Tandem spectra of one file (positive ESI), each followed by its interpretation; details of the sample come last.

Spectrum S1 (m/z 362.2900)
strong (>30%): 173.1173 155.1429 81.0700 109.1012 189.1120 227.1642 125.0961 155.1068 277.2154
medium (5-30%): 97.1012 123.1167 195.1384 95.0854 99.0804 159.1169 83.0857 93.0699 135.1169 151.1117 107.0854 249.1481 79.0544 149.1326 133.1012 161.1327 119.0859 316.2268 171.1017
Tentatively the lipid FA 19:1;O3 (C19H36O5, [M+NH4]+). Estimated probability 0.69. Observed at 4.2 min.

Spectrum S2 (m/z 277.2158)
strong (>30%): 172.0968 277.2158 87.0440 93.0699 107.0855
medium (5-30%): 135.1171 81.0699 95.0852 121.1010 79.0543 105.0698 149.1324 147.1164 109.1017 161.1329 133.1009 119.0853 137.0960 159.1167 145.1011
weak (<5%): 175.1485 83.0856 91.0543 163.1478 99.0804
The ion is C18H29O2+. Estimated probability 1.00. Observed at 4.3 min.

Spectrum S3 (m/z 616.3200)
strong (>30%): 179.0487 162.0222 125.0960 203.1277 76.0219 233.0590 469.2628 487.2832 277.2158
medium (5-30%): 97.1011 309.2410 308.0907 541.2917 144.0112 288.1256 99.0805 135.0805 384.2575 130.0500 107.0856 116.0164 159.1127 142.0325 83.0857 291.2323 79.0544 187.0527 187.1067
Small ions: 159.1127 C7H15N2O2+, 135.0805 C9H11O+, 130.0500 C5H8NO3+, 125.0960 C8H13O+, 107.0856 C8H11+, 99.0805 C6H11O+, 97.1011 C7H13+, 83.0857 C6H11+. No formula scored well. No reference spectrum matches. Observed at 4.3 min.

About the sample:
Organism or sample type: Zea mays, Bacillus subtilis
MS platform: Q-Exactive
Preparation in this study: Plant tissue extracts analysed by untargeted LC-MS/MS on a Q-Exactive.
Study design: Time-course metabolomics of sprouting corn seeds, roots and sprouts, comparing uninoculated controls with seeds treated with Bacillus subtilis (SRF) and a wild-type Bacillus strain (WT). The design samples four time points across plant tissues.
Time: time point T4
Material: seed
Dataset: Corn Time Laps II
MassIVE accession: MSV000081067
